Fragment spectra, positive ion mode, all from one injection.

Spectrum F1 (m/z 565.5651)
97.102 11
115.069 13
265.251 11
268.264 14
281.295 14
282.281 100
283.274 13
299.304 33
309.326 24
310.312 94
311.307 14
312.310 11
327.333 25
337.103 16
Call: Composition C36H73N2O2+; not identified further. A better scan would help confirm this. Eluted at 7.8 min.

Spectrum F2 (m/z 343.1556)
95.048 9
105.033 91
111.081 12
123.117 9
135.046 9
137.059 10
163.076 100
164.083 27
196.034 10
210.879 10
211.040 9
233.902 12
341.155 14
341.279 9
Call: Fragments with one fitting formula: 123.117 C9H15+, 105.033 C7H5O+. Often a marker: 105.033 (benzoyl); isomers are possible. Eluted at 7.8 min.

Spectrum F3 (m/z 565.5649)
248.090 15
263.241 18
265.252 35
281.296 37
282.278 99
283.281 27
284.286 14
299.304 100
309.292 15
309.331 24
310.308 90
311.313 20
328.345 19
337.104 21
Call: No annotation. Eluted at 7.8 min.

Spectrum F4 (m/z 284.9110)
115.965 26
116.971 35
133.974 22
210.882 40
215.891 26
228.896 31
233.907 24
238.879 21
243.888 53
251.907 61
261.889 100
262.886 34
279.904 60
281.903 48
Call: Reads as inorganic or metal-containing ion. Eluted at 7.8 min.

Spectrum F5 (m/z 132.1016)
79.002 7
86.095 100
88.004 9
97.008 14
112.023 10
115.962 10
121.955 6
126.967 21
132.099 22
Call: Composition C6H14NO2+; not identified further. A better scan would help confirm this. Eluted at 7.9 min.

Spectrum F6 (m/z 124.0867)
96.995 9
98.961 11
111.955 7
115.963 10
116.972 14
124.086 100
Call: Composition C6H10N3+; not identified further. A better scan would help confirm this. Eluted at 7.9 min.

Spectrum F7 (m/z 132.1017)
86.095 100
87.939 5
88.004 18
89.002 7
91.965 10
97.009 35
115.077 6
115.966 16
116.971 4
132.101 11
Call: Composition C6H14NO2+; not identified further. A better scan would help confirm this. Eluted at 7.9 min.

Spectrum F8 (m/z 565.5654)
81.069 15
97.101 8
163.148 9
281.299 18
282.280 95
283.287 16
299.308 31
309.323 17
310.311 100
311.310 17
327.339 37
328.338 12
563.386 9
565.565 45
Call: Composition C36H73N2O2+; not identified further. A better scan would help confirm this. Eluted at 8.0 min.

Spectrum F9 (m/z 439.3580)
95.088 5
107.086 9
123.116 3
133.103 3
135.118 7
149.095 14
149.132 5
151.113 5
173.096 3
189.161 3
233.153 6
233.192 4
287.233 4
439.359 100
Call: Ion formula probably C30H47O2+. A better scan would help confirm this. Eluted at 8.0 min.

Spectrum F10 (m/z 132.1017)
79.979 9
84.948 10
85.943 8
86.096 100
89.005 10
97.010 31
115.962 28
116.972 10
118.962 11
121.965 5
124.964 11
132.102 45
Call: [M+H]+ of C6H13NO2; a weak lead is Leucine, CC(C)CC(N)C(=O)O or something close to it. Eluted at 8.0 min.
Structure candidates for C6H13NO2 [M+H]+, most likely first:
- 51% Leucine, CC(C)CC(N)C(=O)O
- 6% Isoleucine, CCC(C)C(N)C(=O)O
- 43% something else
Peak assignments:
- 132.102 C6H14NO2+ (precursor)
- 86.096 C5H12N+ (loss of CH2O2)

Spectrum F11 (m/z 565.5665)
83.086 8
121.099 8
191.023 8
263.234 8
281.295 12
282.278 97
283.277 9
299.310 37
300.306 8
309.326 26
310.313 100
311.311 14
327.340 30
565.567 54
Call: Composition C36H73N2O2+; not identified further. A better scan would help confirm this. Eluted at 8.0 min.

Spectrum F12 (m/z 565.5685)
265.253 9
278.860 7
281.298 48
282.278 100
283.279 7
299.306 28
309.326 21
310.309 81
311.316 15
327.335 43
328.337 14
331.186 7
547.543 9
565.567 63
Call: Likely N-[2-(hexadecanoylamino)ethyl]octadecanamide, CCCCCCCCCCCCCCCCCC(=O)NCCNC(=O)CCCCCCCCCCCCCCC or a close isomer (C36H72N2O2, [M+H]+). A better scan would help confirm this. Eluted at 8.0 min.
Structure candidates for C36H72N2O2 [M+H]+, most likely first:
- 73% N-[2-(hexadecanoylamino)ethyl]octadecanamide, CCCCCCCCCCCCCCCCCC(=O)NCCNC(=O)CCCCCCCCCCCCCCC
- 27% something else
Peak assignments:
- 565.567 C36H73N2O2+ (precursor)
- 310.309 C20H40NO+
- 309.326 C20H41N2+
- 299.306 C18H39N2O+
- 282.278 C18H36NO+

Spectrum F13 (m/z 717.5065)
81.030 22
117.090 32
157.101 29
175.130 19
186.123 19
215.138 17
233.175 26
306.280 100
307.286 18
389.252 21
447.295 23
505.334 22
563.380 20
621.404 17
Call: Fragments with one fitting formula: 157.101 C12H13+. Eluted at 8.1 min.

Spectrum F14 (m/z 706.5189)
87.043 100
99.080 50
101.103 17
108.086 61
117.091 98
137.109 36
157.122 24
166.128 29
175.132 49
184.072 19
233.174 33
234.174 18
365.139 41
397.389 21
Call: Fragments with one fitting formula: 157.122 C9H17O2+, 117.091 C6H13O2+, 99.080 C6H11O+. Eluted at 8.1 min.

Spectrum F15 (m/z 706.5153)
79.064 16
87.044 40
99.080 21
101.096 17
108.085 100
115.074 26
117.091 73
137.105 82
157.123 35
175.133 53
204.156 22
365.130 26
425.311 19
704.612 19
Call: Fragments with one fitting formula: 117.091 C6H13O2+, 101.096 C6H13O+. Eluted at 8.1 min.

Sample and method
Sample origin: Homo sapiens
Instrument: maXis
Study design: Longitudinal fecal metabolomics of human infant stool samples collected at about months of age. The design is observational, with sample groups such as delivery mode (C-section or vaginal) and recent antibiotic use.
This injection: material: stool; clinical group: born by C-section; extract: 90% EtOH; treatment: antibiotic use within <1 week
Data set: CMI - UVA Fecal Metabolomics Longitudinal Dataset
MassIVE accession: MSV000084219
